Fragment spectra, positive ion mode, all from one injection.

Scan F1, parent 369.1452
(84.0810,117) <C5H10N+>
(137.0599,68) <C8H9O2+>
(236.1072,51) <C16H14NO+>
(252.1024,45) <C16H14NO2+>
(263.1177,49) <C17H15N2O+>
(264.1018,1000) <C17H14NO2+>
(265.1053,212)
(281.1285,338) <C17H17N2O2+ (C3H4O3 lost)>
(282.1322,72)
(289.1791,58)
(307.1895,36)
(327.1340,175) <C18H19N2O4+ (C2H2O lost)>
(351.1329,34)
(369.1457,124) <C20H21N2O5+ (precursor)>
Which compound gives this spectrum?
Ion C20H21N2O5+, likely [M+H]+ of C20H20N2O5; structure open. Estimated probability 0.74. Elutes at 3.3 min.
Chance of each structure for C20H20N2O5 [M+H]+: CC(=O)NC(CCCCN1C(=O)c2cccc3cccc(c23)C1=O)C(=O)O (in silico) 0.15; other 0.85

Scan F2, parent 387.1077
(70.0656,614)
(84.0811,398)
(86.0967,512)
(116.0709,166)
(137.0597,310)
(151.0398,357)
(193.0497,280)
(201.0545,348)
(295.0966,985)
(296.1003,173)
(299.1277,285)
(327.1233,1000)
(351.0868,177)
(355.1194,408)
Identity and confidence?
Precursor loses 2 H2O to 351.0868. Low-mass fragments fit 116.0709 C5H10NO2+, 86.0967 C5H12N+, 84.0811 C5H10N+, 70.0656 C4H8N+. Commonly read as 86.0967 (leucine or isoleucine immonium), 84.0811 (lysine or pipecolate immonium), 70.0656 (proline immonium), though other structures fit. Elutes at 3.3 min.

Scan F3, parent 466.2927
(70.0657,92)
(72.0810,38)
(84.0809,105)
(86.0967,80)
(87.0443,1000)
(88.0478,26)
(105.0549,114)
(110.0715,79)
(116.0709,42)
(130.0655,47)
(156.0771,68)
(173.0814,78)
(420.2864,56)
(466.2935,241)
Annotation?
Tentative formulas, best first: C24H40N3O6+ (91% of fragment height). Low-mass fragments fit 105.0549 C4H9O3+, 87.0443 C4H7O2+, 86.0967 C5H12N+, 84.0809 C5H10N+, 70.0657 C4H8N+. Elutes at 3.3 min.

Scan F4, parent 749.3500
(70.0655,224) <C4H8N+>
(72.0814,82) <C4H10N+>
(84.0811,65) <C5H10N+>
(86.0967,179) <C5H12N+>
(116.0710,51) <C5H10NO2+>
(120.0810,55) <C8H10N+>
(129.1025,142) <C6H13N2O+>
(130.0652,62) <C9H8N+>
(157.0973,205) <C7H13N2O2+>
(159.0918,1000) <C10H11N2+>
(160.0956,97)
(169.0975,104)
(228.1349,122) <C10H18N3O3+>
(258.1232,60)
Identity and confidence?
Tentatively CSCCC(NC(=O)C(Cc1c[nH]c2ccccc12)NC(=O)C(Cc1c[nH]c2ccccc12)NC(=O)C(C)NC(=O)C(NC(=O)CN)C(C)C)C(=O)O or a related isomer (C37H48N8O7S, [M+H]+). Class: Polypeptides. Estimated probability 0.52. Elutes at 3.3 min.
Chance of each structure for C37H48N8O7S [M+H]+: CSCCC(NC(=O)C(Cc1c[nH]c2ccccc12)NC(=O)C(Cc1c[nH]c2ccccc12)NC(=O)C(C)NC(=O)C(NC(=O)CN)C(C)C)C(=O)O 0.25; other 0.75

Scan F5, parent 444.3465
(70.0655,433) <C4H8N+>
(72.0813,167) <C4H10N+>
(81.0702,87) <C6H9+>
(84.0809,383) <C5H10N+>
(86.0965,306) <C5H12N+>
(107.0857,78) <C8H11+>
(116.0709,269) <C5H10NO2+>
(119.0858,98) <C9H11+>
(133.1012,89) <C10H13+>
(147.1167,91) <C11H15+>
(172.1333,211) <C9H18NO2+>
(288.0841,96)
(404.2793,337)
(444.3478,1000) <C28H46NO3+ (precursor)>
Annotation?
Ion formula probably C28H46NO3+. Estimated probability 0.72. Elutes at 3.3 min.

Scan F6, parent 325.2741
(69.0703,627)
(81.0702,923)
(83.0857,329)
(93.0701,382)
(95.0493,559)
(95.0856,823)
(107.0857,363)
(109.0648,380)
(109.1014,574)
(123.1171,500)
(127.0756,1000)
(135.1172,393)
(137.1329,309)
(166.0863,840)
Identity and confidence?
Low-mass fragments fit 137.1329 C10H17+, 135.1172 C10H15+, 127.0756 C7H11O2+, 123.1171 C9H15+, 109.1014 C8H13+, 107.0857 C8H11+, 95.0856 C7H11+, 93.0701 C7H9+, 83.0857 C6H11+, 81.0702 C6H9+, 69.0703 C5H9+. Elutes at 3.4 min.

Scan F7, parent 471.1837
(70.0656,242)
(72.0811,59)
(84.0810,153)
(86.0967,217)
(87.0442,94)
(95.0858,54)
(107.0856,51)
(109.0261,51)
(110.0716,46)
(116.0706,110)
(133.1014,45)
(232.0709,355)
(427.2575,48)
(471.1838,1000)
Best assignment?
Low-mass fragments fit 133.1014 C10H13+, 116.0706 C5H10NO2+, 107.0856 C8H11+, 95.0858 C7H11+, 87.0442 C4H7O2+, 86.0967 C5H12N+, 84.0810 C5H10N+, 72.0811 C4H10N+, 70.0656 C4H8N+. Commonly read as 86.0967 (leucine or isoleucine immonium), 84.0810 (lysine or pipecolate immonium), 70.0656 (proline immonium), though other structures fit. Elutes at 3.4 min.

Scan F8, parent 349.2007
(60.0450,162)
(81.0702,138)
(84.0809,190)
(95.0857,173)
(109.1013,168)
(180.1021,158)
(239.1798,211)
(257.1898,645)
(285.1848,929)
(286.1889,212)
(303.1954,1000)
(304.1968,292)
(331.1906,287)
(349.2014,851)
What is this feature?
Precursor loses H2O to 331.1906, CH2O2 to 303.1954, CH2O2 + H2O to 285.1848. Low-mass fragments fit 109.1013 C8H13+, 95.0857 C7H11+, 84.0809 C5H10N+, 81.0702 C6H9+, 60.0450 C2H6NO+. Commonly read as 84.0809 (lysine or pipecolate immonium), though other structures fit. Elutes at 3.4 min.

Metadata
Source: Mus musculus
MS platform: QExactive
Study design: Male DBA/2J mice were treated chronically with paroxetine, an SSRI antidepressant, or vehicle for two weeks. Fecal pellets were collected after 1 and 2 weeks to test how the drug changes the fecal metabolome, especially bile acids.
This injection: strain: DBA/2J; time: 2 weeks; material: feces
Project: Mouse Paroxetine administration
